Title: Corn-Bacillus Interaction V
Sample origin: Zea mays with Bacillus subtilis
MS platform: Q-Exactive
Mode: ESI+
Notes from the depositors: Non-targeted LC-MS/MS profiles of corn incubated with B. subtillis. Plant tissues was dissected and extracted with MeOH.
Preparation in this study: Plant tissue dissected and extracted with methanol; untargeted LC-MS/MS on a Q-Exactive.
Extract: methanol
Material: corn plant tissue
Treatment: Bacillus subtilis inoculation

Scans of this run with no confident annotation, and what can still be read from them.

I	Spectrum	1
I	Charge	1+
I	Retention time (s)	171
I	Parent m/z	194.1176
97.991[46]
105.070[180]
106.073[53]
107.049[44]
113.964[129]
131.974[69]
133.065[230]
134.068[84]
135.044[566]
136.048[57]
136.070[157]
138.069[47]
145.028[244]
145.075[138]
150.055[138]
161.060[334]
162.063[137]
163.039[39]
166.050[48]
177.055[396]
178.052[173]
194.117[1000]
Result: C11H16NO2+; most likely C11H15NO2 as [M+H]+. No structure assigned.

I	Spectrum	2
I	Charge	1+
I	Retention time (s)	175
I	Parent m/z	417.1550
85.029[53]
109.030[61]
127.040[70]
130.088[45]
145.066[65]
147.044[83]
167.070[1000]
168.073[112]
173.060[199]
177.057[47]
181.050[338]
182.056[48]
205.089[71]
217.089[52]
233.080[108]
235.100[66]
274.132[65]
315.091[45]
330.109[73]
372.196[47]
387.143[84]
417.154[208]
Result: Best ion formula, uncertain: C22H25O8+.
Peak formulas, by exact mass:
- 85.029 = C4H5O2+
- 109.030 = C6H5O2+
- 147.044 = C9H7O2+
- 167.070 = C9H11O3+
- 173.060 = C11H9O2+
- 181.050 = C9H9O4+
- 233.080 = C13H13O4+
- 387.143 = C21H23O7+
- 417.154 = precursor

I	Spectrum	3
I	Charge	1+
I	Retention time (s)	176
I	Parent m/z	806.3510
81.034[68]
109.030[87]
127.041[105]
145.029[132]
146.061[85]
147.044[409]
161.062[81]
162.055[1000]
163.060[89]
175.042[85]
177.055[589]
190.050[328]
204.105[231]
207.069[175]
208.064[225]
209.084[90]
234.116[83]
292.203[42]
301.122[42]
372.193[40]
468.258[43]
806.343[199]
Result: C42H52N3O13+; most likely C42H51N3O13 as [M+H]+. No structure assigned. This scan alone may not settle the call.
Peak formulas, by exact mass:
- 81.034 = C5H5O+
- 127.041 = C9H5N+•
- 145.029 = C9H5O2+
- 147.044 = C9H7O2+
- 162.055 = C9H8NO2+
- 177.055 = C10H9O3+
- 190.050 = C10H8NO3+
- 207.069 = C14H9NO+•
- 208.064 = C13H8N2O+•
- 806.343 = precursor

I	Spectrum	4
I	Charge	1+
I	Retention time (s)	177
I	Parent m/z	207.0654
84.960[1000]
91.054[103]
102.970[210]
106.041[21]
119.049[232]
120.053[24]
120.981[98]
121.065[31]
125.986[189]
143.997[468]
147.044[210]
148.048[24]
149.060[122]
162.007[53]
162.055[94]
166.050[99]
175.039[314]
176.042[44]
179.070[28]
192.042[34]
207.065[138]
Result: Likely calcium adduct ion: CaC5H15N2O4+.

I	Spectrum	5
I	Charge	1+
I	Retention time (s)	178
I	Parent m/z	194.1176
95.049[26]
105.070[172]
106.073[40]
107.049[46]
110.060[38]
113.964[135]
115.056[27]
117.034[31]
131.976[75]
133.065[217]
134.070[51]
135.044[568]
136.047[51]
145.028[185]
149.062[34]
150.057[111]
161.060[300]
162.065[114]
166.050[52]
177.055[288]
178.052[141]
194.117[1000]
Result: Ion formula C11H16NO2+; adduct and structure open.

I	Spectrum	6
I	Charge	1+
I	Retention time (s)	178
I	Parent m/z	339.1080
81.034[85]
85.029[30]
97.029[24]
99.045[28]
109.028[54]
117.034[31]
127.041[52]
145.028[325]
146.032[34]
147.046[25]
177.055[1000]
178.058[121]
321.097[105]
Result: [M+H-H2O]+ of C16H20O9; a weak lead is HY-N2723, COc1cc(C=CC(=O)OCC2OC(O)C(O)C(O)C2O)ccc1O or something close to it. Likely class: Cinnamic acids and derivatives.
Peak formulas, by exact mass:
- 81.034 = C5H5O+
- 109.028 = C6H5O2+
- 145.028 = C9H5O2+
- 177.055 = C10H9O3+
- 321.097 = C16H17O7+
Structure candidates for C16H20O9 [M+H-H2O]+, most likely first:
- HY-N2723, COc1cc(C=CC(=O)OCC2OC(O)C(O)C(O)C2O)ccc1O: 0.19
- Feruloyl Hexoside, COc1cc(C=CC(=O)OC2OC(CO)C(O)C(O)C2O)ccc1O: 0.14
- none of these: 0.67

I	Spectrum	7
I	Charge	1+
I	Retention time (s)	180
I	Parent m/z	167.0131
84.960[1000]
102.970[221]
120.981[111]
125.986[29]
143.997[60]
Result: Reads as inorganic or metal-containing ion.

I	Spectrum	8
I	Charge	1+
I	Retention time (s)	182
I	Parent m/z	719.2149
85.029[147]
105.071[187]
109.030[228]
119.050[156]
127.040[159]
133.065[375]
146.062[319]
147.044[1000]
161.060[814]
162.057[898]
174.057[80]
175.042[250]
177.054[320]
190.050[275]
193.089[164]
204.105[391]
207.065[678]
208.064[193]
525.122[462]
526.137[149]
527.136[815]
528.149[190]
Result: Best ion formula, uncertain: C32H40NaO17+.
Peak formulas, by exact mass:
- 85.029 = C4H5O2+
- 105.071 = C8H9+
- 109.030 = C6H5O2+
- 133.065 = C9H9O+
- 147.044 = C9H7O2+
- 161.060 = C10H9O2+
- 177.054 = C10H9O3+
- 207.065 = C11H11O4+
- 528.149 = C23H28O14+•

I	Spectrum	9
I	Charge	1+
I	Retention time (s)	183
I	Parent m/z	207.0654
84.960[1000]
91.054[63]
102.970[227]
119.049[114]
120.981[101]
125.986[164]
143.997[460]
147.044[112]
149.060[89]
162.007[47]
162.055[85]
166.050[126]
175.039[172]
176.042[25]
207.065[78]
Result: Likely calcium adduct ion: CaC5H15N2O4+.

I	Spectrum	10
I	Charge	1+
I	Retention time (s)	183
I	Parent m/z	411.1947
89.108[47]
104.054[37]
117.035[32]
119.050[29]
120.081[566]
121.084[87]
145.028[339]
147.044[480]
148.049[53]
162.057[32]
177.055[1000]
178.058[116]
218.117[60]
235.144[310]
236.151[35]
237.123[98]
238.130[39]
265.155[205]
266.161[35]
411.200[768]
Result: Fragments with one fitting formula: 120.081 C8H10N+. Possible markers: 120.081 (phenylalanine immonium).

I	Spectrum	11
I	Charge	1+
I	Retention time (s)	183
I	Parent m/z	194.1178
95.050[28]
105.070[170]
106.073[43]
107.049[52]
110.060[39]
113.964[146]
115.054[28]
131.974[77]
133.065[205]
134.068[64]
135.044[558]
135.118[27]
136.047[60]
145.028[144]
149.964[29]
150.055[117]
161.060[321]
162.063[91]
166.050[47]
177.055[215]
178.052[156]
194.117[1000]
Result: C11H16NO2+; most likely C11H15NO2 as [M+H]+. No structure assigned.

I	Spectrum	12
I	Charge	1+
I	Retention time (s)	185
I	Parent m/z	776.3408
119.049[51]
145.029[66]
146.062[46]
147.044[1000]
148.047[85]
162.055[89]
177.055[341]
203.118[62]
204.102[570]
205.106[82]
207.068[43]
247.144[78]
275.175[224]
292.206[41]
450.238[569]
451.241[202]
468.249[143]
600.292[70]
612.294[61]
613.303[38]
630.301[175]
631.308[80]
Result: C41H50N3O12+; most likely C41H49N3O12 as [M+H]+. No structure assigned. This scan alone may not settle the call.
Peak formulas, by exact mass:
- 119.049 = C8H7O+
- 145.029 = C9H5O2+
- 147.044 = C9H7O2+
- 162.055 = C9H8NO2+
- 177.055 = C10H9O3+
- 203.118 = C12H15N2O+
- 204.102 = C12H14NO2+
- 247.144 = C14H19N2O2+
- 275.175 = C16H23N2O2+
- 292.206 = C21H26N+
- 450.238 = C26H32N3O4+
- 468.249 = C26H34N3O5+

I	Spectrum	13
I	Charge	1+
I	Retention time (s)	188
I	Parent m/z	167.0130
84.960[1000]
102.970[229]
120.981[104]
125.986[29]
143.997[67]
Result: Reads as inorganic or metal-containing ion.

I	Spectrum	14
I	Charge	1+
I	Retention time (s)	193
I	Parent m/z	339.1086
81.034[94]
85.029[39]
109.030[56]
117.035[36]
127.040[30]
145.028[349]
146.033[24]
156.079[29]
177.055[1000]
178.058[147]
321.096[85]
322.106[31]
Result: [M+H-H2O]+ of C16H20O9; a weak lead is HY-N2723, COc1cc(C=CC(=O)OCC2OC(O)C(O)C(O)C2O)ccc1O or something close to it. Likely class: Cinnamic acids and derivatives.
Peak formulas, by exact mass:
- 81.034 = C5H5O+
- 109.030 = C6H5O2+
- 145.028 = C9H5O2+
- 177.055 = C10H9O3+
- 321.096 = C16H17O7+
Structure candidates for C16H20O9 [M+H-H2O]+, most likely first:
- HY-N2723, COc1cc(C=CC(=O)OCC2OC(O)C(O)C(O)C2O)ccc1O: 0.19
- Feruloyl Hexoside, COc1cc(C=CC(=O)OC2OC(CO)C(O)C(O)C2O)ccc1O: 0.14
- none of these: 0.67

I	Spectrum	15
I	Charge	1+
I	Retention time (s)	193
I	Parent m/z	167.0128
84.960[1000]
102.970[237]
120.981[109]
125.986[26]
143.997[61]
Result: Reads as inorganic or metal-containing ion.
